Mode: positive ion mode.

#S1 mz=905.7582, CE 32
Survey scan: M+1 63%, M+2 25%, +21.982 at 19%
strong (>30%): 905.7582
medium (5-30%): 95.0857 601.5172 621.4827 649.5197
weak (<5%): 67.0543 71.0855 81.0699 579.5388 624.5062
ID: Best ion formula, uncertain: C57H102NaO6+. Class: Glycerolipids. Eluted at 1012 s.
Assigned peaks: 67.0543 C5H7+; 71.0855 C5H11+; 81.0699 C6H9+; 95.0857 C7H11+; 601.5172 C37H70NaO4+; 649.5197 C41H70NaO4+; 905.7582 precursor

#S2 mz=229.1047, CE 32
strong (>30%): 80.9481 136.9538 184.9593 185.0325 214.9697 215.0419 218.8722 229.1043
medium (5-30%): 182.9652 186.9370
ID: Reads as inorganic or metal-containing ion. A better scan would help confirm this. The spectrum may be mixed. Eluted at 1012 s.

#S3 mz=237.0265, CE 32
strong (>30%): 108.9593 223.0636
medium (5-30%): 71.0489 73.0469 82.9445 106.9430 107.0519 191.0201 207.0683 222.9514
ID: By mass alone: 71.0489 C4H7O+. The spectrum may be mixed. Eluted at 1012 s.

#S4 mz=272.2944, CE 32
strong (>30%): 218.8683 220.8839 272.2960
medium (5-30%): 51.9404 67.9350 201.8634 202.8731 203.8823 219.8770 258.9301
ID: Reads as inorganic or metal-containing ion. The spectrum may be mixed. Eluted at 1012 s.

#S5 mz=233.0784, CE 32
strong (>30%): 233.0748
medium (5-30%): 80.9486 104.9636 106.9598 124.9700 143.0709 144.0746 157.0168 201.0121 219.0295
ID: By mass alone: 143.0709 C7H11O3+. The spectrum may be mixed. Eluted at 1012 s.

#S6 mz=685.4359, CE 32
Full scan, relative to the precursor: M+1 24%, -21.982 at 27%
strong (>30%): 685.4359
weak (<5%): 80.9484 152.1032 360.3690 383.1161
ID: The ion is C42H63NaO4P+. This ion alone may not settle the call. Eluted at 1012 s.

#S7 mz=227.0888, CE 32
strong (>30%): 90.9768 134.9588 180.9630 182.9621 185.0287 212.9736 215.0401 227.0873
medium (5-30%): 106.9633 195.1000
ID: Reads as inorganic or metal-containing ion. The spectrum may be mixed. Eluted at 1012 s.

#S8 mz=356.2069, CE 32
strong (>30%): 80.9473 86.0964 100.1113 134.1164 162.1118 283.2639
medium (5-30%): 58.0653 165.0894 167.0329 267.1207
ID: By mass alone: 86.0964 C5H12N+, 58.0653 C3H8N+. Eluted at 1012 s.

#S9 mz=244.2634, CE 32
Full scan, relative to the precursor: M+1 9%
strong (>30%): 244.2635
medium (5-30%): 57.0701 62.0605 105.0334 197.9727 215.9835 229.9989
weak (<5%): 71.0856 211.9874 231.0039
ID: C15H34NO+; most likely C15H33NO as [M+H]+. No structure assigned. Eluted at 1013 s.

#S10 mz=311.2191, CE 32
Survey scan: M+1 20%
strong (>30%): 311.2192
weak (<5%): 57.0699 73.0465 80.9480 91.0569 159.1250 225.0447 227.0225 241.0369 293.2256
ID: Best ion formula, uncertain: C16H32NaO4+. A better scan would help confirm this. Eluted at 1013 s.

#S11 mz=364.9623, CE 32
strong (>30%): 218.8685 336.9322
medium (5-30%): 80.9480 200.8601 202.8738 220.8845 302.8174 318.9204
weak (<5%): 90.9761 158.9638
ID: Reads as inorganic or metal-containing ion. The spectrum may be mixed. Eluted at 1013 s.

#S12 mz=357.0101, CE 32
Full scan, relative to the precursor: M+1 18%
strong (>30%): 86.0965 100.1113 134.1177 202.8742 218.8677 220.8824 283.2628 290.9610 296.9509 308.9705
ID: Reads as inorganic or metal-containing ion. Eluted at 1014 s.

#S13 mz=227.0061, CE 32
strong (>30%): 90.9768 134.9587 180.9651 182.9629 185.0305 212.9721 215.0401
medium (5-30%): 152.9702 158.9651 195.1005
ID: Reads as inorganic or metal-containing ion. The spectrum may be mixed. Eluted at 1014 s.

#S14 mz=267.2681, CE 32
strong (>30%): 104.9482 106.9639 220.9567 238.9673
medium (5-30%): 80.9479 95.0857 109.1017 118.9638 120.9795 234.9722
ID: Best ion formula, uncertain: C18H35O+. Much of the strong signal is not assigned to this ion. The spectrum may be mixed. Eluted at 1014 s.

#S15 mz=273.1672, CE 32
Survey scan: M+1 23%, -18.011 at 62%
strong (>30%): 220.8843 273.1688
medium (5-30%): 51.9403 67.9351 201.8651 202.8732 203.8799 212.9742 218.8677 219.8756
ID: Reads as inorganic or metal-containing ion. Eluted at 1014 s.

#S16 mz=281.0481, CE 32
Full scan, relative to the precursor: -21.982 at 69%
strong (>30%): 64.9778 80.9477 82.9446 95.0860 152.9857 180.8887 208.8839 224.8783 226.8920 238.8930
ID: Reads as inorganic or metal-containing ion. Eluted at 1014 s.

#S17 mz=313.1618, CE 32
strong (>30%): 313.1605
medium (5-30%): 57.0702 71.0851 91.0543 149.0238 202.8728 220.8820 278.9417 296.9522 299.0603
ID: By mass alone: 91.0543 C7H7+, 71.0851 C5H11+, 57.0702 C4H9+. The spectrum may be mixed. Eluted at 1015 s.

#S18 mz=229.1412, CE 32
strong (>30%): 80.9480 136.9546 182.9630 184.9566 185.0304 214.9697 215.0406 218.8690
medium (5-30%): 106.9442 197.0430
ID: Reads as inorganic or metal-containing ion. The spectrum may be mixed. Eluted at 1015 s.

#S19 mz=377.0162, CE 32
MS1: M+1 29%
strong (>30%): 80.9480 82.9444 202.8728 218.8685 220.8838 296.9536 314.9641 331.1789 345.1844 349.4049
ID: Reads as inorganic or metal-containing ion. Eluted at 1015 s.

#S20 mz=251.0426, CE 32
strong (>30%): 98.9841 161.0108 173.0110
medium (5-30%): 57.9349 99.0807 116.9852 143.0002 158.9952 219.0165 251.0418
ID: Candidate ion formulas, none certain: C8H12ClN2O5+, score 0.16. By mass alone: 99.0807 C6H11O+. The spectrum may be mixed. Eluted at 1015 s.

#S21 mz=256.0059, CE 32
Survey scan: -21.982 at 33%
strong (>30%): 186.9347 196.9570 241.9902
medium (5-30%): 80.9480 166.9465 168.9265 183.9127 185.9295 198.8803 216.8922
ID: Reads as inorganic or metal-containing ion. Eluted at 1015 s.

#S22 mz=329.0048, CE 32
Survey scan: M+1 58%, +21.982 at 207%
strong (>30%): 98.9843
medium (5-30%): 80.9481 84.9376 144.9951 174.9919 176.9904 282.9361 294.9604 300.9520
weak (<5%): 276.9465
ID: Reads as inorganic or metal-containing ion. Eluted at 1016 s.

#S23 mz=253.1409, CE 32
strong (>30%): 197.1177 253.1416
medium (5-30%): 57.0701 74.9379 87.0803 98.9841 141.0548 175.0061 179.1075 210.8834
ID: Best ion formula, uncertain: C12H22NaO4+. The spectrum may be mixed. Eluted at 1016 s.
Assigned peaks: 57.0701 C4H9+ (C8H13NaO4 lost); 87.0803 C5H11O+ (C7H11NaO3 lost); 141.0548 C7H9O3+ (C5H13NaO lost); 179.1075 C11H15O2+ (CH7NaO2 lost); 197.1177 C11H17O3+ (CH5NaO lost); 253.1416 precursor
Chance of each structure for C12H22O4 [M+Na]+: Dodecanedioic acid, O=C(O)CCCCCCCCCCC(=O)O (0.40); not listed (0.60)

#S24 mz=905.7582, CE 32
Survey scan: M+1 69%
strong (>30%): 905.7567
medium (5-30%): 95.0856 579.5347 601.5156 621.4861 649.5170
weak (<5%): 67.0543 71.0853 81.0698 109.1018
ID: Best ion formula, uncertain: C57H102NaO6+. Eluted at 1016 s.
Assigned peaks: 67.0543 C5H7+; 71.0853 C5H11+; 81.0698 C6H9+; 95.0856 C7H11+; 109.1018 C8H13+; 601.5156 C37H70NaO4+; 621.4861 C39H66NaO4+; 649.5170 C41H70NaO4+; 905.7567 precursor

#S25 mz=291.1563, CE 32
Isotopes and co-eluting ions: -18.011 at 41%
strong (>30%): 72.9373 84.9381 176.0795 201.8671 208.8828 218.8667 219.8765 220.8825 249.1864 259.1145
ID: Reads as inorganic or metal-containing ion. Eluted at 1017 s.

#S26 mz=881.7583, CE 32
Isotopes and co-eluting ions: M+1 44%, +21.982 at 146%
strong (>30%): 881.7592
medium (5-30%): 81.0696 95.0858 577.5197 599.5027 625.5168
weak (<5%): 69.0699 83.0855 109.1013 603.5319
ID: C55H102NaO6+; most likely C55H102O6 as [M+Na]+. No structure assigned. Class: Glycerolipids. Eluted at 1017 s.
Assigned peaks: 69.0699 C5H9+; 81.0696 C6H9+; 83.0855 C6H11+; 95.0858 C7H11+; 109.1013 C8H13+; 577.5197 C37H69O4+; 603.5319 C37H72NaO4+; 625.5168 C39H70NaO4+; 881.7592 precursor

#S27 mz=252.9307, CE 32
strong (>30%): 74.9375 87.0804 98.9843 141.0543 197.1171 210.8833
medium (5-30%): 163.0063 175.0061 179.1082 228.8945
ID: Precursor loses C3H6 to 210.8833. The spectrum may be mixed. Eluted at 1017 s.

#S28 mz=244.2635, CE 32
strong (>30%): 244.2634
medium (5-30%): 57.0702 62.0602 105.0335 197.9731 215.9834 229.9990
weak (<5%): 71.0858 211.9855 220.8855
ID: C15H34NO+; most likely C15H33NO as [M+H]+. No structure assigned. The spectrum may be mixed. Eluted at 1017 s.

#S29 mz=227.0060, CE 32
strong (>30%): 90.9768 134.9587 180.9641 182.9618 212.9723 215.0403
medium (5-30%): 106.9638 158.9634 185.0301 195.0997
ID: Reads as inorganic or metal-containing ion. The spectrum may be mixed. Eluted at 1018 s.

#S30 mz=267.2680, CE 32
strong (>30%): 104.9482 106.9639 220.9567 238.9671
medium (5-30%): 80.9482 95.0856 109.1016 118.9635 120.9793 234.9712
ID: Best ion formula, uncertain: C18H35O+. Much of the strong signal is not assigned to this ion. The spectrum may be mixed. Eluted at 1018 s.

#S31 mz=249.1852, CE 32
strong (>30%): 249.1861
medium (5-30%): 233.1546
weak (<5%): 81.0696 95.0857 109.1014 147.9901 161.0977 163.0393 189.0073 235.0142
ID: The ion is C16H25O2+. A better scan would help confirm this. The spectrum may be mixed. Eluted at 1018 s.
Assigned peaks: 81.0696 C6H9+ (C10H16O2 lost); 95.0857 C7H11+ (C9H14O2 lost); 109.1014 C8H13+ (C8H12O2 lost); 233.1546 C15H21O2+ (CH4 lost); 249.1861 precursor
Chance of each structure for C16H24O2 [M+H]+: methyl 5-(2-adamantylidene)pentanoate, COC(=O)CCCC=C1C2CC3CC(C2)CC1C3 (0.05); not listed (0.95)

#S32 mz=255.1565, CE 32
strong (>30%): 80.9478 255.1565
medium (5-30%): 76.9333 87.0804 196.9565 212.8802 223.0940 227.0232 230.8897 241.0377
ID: By mass alone: 87.0804 C5H11O+. The spectrum may be mixed. Eluted at 1018 s.

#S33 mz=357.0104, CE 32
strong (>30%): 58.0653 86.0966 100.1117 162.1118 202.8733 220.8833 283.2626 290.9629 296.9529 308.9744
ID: Reads as inorganic or metal-containing ion. The spectrum may be mixed. Eluted at 1018 s.

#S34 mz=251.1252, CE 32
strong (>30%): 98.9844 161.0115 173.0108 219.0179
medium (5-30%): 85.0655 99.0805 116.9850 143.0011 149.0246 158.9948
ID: By mass alone: 99.0805 C6H11O+, 85.0655 C5H9O+. The spectrum may be mixed. Eluted at 1018 s.

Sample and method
Organism or sample type: Homo sapiens
Mass spectrometer: Thermo Q Exactive HF-X Orbitrap
Study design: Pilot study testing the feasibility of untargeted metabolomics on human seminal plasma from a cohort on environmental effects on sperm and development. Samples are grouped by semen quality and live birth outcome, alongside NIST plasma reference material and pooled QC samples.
Material: seminal plasma
Clinical group: normal semen quality
Birth outcome: Not-live birth
Sample: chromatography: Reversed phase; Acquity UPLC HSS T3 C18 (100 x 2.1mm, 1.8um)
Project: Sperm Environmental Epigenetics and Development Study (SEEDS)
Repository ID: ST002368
